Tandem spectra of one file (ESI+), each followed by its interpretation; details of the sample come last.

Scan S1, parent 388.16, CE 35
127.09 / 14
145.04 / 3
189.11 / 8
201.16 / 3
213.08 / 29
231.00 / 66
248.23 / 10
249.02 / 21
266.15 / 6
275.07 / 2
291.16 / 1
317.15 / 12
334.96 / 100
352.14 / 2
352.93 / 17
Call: Ion formula probably C17H26NO9+. The call may need more than this one scan. Eluted at 2026 s.

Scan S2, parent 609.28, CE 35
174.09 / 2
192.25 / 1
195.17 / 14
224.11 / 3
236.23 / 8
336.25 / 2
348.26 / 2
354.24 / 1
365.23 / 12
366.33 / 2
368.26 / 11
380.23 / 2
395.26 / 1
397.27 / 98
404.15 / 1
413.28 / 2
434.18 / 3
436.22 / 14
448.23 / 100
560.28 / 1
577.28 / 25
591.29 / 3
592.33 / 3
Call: [M+H]+ of C33H40N2O9; a weak lead is Reserpine, COC(=O)C1C2CC3c4[nH]c5cc(OC)ccc5c4CCN3CC2CC(OC(=O)c2cc(OC)c(OC)c(OC)c2)C1OC or something close to it. The call may need more than this one scan. Eluted at 1886 s.
Ranked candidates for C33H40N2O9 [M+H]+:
Reserpine, COC(=O)C1C2CC3c4[nH]c5cc(OC)ccc5c4CCN3CC2CC(OC(=O)c2cc(OC)c(OC)c(OC)c2)C1OC (44%)
Methoserpidine, COC(=O)C1C2CC3c4[nH]c5ccc(OC)cc5c4CCN3CC2CC(OC(=O)c2cc(OC)c(OC)c(OC)c2)C1OC (5%)
other (51%)

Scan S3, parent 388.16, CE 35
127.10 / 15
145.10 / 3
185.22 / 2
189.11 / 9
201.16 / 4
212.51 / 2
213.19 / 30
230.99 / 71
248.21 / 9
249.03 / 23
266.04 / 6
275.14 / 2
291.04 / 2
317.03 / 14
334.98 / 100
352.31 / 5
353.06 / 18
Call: Ion formula probably C17H26NO9+. The call may need more than this one scan. Eluted at 2021 s.

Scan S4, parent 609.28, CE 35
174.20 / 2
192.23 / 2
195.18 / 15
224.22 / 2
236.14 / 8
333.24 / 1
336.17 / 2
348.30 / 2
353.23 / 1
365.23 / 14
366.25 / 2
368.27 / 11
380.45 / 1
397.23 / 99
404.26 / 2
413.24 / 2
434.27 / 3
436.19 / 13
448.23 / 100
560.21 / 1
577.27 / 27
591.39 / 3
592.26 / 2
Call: Ion formula probably C33H41N2O9+. The call may need more than this one scan. Eluted at 2029 s.
Ranked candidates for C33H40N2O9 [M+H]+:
Reserpine, COC(=O)C1C2CC3c4[nH]c5cc(OC)ccc5c4CCN3CC2CC(OC(=O)c2cc(OC)c(OC)c(OC)c2)C1OC (51%)
Methoserpidine, COC(=O)C1C2CC3c4[nH]c5ccc(OC)cc5c4CCN3CC2CC(OC(=O)c2cc(OC)c(OC)c(OC)c2)C1OC (6%)
other (43%)

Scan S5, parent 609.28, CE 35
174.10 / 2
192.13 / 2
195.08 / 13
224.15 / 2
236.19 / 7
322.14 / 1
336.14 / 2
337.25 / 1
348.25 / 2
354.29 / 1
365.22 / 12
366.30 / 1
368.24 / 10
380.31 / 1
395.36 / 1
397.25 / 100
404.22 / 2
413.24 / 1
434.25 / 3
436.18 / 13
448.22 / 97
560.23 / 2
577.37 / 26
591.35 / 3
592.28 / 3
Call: Ion formula probably C33H41N2O9+. The call may need more than this one scan. Eluted at 1925 s.
Ranked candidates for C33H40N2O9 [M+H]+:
Reserpine, COC(=O)C1C2CC3c4[nH]c5cc(OC)ccc5c4CCN3CC2CC(OC(=O)c2cc(OC)c(OC)c(OC)c2)C1OC (51%)
Methoserpidine, COC(=O)C1C2CC3c4[nH]c5ccc(OC)cc5c4CCN3CC2CC(OC(=O)c2cc(OC)c(OC)c(OC)c2)C1OC (6%)
other (43%)

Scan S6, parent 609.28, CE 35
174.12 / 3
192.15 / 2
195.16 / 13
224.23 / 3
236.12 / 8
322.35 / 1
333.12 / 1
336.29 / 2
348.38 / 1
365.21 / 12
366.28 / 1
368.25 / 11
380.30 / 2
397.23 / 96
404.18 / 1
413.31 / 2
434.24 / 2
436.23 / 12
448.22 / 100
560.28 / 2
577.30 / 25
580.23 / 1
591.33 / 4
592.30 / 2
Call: [M+H]+ of C33H40N2O9; best candidate, uncertain: Reserpine, COC(=O)C1C2CC3c4[nH]c5cc(OC)ccc5c4CCN3CC2CC(OC(=O)c2cc(OC)c(OC)c(OC)c2)C1OC. The call may need more than this one scan. Eluted at 1874 s.
Ranked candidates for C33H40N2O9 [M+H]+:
Reserpine, COC(=O)C1C2CC3c4[nH]c5cc(OC)ccc5c4CCN3CC2CC(OC(=O)c2cc(OC)c(OC)c(OC)c2)C1OC (51%)
Methoserpidine, COC(=O)C1C2CC3c4[nH]c5ccc(OC)cc5c4CCN3CC2CC(OC(=O)c2cc(OC)c(OC)c(OC)c2)C1OC (7%)
other (42%)

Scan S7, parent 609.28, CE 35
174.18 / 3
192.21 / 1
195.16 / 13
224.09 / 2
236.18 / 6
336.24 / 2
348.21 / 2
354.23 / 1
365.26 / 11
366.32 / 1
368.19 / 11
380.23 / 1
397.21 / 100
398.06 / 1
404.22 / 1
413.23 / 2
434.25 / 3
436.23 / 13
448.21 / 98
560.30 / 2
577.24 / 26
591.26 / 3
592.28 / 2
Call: [M+H]+ of C33H40N2O9; a weak lead is Reserpine, COC(=O)C1C2CC3c4[nH]c5cc(OC)ccc5c4CCN3CC2CC(OC(=O)c2cc(OC)c(OC)c(OC)c2)C1OC or something close to it. The call may need more than this one scan. Eluted at 1876 s.
Ranked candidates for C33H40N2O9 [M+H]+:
Reserpine, COC(=O)C1C2CC3c4[nH]c5cc(OC)ccc5c4CCN3CC2CC(OC(=O)c2cc(OC)c(OC)c(OC)c2)C1OC (44%)
Methoserpidine, COC(=O)C1C2CC3c4[nH]c5ccc(OC)cc5c4CCN3CC2CC(OC(=O)c2cc(OC)c(OC)c(OC)c2)C1OC (5%)
other (51%)

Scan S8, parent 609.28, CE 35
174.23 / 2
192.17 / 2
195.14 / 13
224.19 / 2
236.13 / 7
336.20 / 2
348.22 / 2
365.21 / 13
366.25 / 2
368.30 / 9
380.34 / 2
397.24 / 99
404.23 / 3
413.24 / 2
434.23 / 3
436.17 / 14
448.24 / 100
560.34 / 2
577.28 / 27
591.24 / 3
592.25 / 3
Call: Ion formula probably C33H41N2O9+. The call may need more than this one scan. Eluted at 1850 s.
Ranked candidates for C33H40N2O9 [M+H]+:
Reserpine, COC(=O)C1C2CC3c4[nH]c5cc(OC)ccc5c4CCN3CC2CC(OC(=O)c2cc(OC)c(OC)c(OC)c2)C1OC (51%)
Methoserpidine, COC(=O)C1C2CC3c4[nH]c5ccc(OC)cc5c4CCN3CC2CC(OC(=O)c2cc(OC)c(OC)c(OC)c2)C1OC (6%)
other (43%)

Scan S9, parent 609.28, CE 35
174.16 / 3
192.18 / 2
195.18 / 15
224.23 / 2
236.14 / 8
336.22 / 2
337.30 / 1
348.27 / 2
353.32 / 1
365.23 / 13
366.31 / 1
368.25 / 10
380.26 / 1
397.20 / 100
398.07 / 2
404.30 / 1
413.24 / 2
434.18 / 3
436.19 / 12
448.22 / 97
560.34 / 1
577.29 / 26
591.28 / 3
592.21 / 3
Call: Ion formula probably C33H41N2O9+. The call may need more than this one scan. Eluted at 1940 s.
Ranked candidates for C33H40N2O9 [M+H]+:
Reserpine, COC(=O)C1C2CC3c4[nH]c5cc(OC)ccc5c4CCN3CC2CC(OC(=O)c2cc(OC)c(OC)c(OC)c2)C1OC (51%)
Methoserpidine, COC(=O)C1C2CC3c4[nH]c5ccc(OC)cc5c4CCN3CC2CC(OC(=O)c2cc(OC)c(OC)c(OC)c2)C1OC (6%)
other (43%)

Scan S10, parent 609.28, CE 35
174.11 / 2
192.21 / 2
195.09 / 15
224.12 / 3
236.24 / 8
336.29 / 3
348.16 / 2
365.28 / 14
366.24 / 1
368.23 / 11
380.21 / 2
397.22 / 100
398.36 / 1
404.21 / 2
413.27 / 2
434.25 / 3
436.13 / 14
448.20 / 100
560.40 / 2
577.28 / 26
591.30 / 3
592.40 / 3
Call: [M+H]+ of C33H40N2O9; best candidate, uncertain: Reserpine, COC(=O)C1C2CC3c4[nH]c5cc(OC)ccc5c4CCN3CC2CC(OC(=O)c2cc(OC)c(OC)c(OC)c2)C1OC. The call may need more than this one scan. Eluted at 1843 s.
Ranked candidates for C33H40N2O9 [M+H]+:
Reserpine, COC(=O)C1C2CC3c4[nH]c5cc(OC)ccc5c4CCN3CC2CC(OC(=O)c2cc(OC)c(OC)c(OC)c2)C1OC (53%)
Methoserpidine, COC(=O)C1C2CC3c4[nH]c5ccc(OC)cc5c4CCN3CC2CC(OC(=O)c2cc(OC)c(OC)c(OC)c2)C1OC (7%)
other (40%)

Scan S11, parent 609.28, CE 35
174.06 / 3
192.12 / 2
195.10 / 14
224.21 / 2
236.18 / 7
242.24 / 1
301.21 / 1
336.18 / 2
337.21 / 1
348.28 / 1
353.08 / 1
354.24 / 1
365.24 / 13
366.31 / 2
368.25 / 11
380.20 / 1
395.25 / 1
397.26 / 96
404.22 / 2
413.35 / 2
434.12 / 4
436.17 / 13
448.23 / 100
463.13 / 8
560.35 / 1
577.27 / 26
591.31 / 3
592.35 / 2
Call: Ion formula probably C33H41N2O9+. The call may need more than this one scan. Eluted at 2018 s.
Ranked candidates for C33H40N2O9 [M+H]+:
Reserpine, COC(=O)C1C2CC3c4[nH]c5cc(OC)ccc5c4CCN3CC2CC(OC(=O)c2cc(OC)c(OC)c(OC)c2)C1OC (51%)
Methoserpidine, COC(=O)C1C2CC3c4[nH]c5ccc(OC)cc5c4CCN3CC2CC(OC(=O)c2cc(OC)c(OC)c(OC)c2)C1OC (6%)
other (43%)

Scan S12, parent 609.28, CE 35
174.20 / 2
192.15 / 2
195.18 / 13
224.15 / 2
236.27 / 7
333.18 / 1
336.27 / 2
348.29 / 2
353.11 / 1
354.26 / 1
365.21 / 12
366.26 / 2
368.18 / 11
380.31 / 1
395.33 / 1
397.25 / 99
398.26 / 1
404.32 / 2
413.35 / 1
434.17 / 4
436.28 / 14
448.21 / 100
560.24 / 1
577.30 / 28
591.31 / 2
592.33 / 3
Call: Ion formula probably C33H41N2O9+. The call may need more than this one scan. Eluted at 1846 s.
Ranked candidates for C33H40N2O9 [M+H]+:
Reserpine, COC(=O)C1C2CC3c4[nH]c5cc(OC)ccc5c4CCN3CC2CC(OC(=O)c2cc(OC)c(OC)c(OC)c2)C1OC (51%)
Methoserpidine, COC(=O)C1C2CC3c4[nH]c5ccc(OC)cc5c4CCN3CC2CC(OC(=O)c2cc(OC)c(OC)c(OC)c2)C1OC (6%)
other (43%)

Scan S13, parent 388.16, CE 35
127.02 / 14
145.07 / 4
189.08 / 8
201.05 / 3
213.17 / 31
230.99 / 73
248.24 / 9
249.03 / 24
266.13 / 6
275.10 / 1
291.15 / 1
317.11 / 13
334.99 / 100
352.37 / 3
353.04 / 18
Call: Ion formula probably C17H26NO9+. The call may need more than this one scan. Eluted at 2024 s.

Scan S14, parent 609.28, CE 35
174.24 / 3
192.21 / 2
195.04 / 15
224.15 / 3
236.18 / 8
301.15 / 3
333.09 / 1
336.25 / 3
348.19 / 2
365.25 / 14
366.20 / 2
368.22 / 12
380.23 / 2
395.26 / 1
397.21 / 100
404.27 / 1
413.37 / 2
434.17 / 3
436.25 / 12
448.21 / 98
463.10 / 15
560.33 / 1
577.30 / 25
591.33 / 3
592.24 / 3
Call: Ion formula probably C33H41N2O9+. The call may need more than this one scan. Eluted at 2016 s.
Ranked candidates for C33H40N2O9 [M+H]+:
Reserpine, COC(=O)C1C2CC3c4[nH]c5cc(OC)ccc5c4CCN3CC2CC(OC(=O)c2cc(OC)c(OC)c(OC)c2)C1OC (51%)
Methoserpidine, COC(=O)C1C2CC3c4[nH]c5ccc(OC)cc5c4CCN3CC2CC(OC(=O)c2cc(OC)c(OC)c(OC)c2)C1OC (6%)
other (43%)

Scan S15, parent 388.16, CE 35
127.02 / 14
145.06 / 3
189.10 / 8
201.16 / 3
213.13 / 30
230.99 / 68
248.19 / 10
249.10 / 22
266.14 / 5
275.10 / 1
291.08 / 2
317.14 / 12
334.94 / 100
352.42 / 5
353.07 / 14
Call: Ion formula probably C17H26NO9+. The call may need more than this one scan. Eluted at 2023 s.

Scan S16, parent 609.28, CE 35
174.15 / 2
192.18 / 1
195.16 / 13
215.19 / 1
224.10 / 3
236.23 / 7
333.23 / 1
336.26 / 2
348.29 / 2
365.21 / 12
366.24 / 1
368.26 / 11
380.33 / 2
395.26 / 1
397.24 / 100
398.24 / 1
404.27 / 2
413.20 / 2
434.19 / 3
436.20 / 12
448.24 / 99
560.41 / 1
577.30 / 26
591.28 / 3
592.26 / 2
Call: Ion formula probably C33H41N2O9+. The call may need more than this one scan. Eluted at 1935 s.

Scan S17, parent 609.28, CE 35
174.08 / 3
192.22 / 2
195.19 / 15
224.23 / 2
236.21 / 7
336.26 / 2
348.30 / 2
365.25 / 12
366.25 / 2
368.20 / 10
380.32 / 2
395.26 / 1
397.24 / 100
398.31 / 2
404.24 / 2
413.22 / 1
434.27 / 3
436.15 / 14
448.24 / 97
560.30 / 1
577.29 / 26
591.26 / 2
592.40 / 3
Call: Ion formula probably C33H41N2O9+. The call may need more than this one scan. Eluted at 1856 s.

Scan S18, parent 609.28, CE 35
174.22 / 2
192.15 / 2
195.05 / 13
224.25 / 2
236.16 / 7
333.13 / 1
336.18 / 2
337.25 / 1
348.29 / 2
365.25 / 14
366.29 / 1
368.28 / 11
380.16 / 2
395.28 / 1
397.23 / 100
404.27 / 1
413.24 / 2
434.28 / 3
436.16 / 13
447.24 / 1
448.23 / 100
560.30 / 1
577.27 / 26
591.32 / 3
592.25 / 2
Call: Ion formula probably C33H41N2O9+. The call may need more than this one scan. Eluted at 1875 s.
Ranked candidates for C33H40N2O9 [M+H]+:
Reserpine, COC(=O)C1C2CC3c4[nH]c5cc(OC)ccc5c4CCN3CC2CC(OC(=O)c2cc(OC)c(OC)c(OC)c2)C1OC (51%)
Methoserpidine, COC(=O)C1C2CC3c4[nH]c5ccc(OC)cc5c4CCN3CC2CC(OC(=O)c2cc(OC)c(OC)c(OC)c2)C1OC (6%)
other (43%)

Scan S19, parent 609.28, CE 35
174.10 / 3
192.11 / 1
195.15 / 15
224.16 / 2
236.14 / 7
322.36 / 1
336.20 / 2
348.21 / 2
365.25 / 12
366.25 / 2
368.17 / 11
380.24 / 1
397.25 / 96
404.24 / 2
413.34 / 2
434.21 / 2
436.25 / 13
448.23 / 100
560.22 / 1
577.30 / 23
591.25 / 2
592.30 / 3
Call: Ion formula probably C33H41N2O9+. The call may need more than this one scan. Eluted at 1889 s.
Ranked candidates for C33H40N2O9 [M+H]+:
Reserpine, COC(=O)C1C2CC3c4[nH]c5cc(OC)ccc5c4CCN3CC2CC(OC(=O)c2cc(OC)c(OC)c(OC)c2)C1OC (51%)
Methoserpidine, COC(=O)C1C2CC3c4[nH]c5ccc(OC)cc5c4CCN3CC2CC(OC(=O)c2cc(OC)c(OC)c(OC)c2)C1OC (6%)
other (43%)

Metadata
The study covers: Glycyrrhiza glabra, Glycyrrhiza pallidiflora, Glycyrrhiza uralensis
Instrument: LTQ-FT (Thermo Fisher Scientific)
This injection: tissue: leaf; organism: Glycyrrhiza uralensis; isolate: KDRI2022_SE34_GU0001
Dataset: Comparison of leaf metabolits among Glycyrrhiza species
Accession: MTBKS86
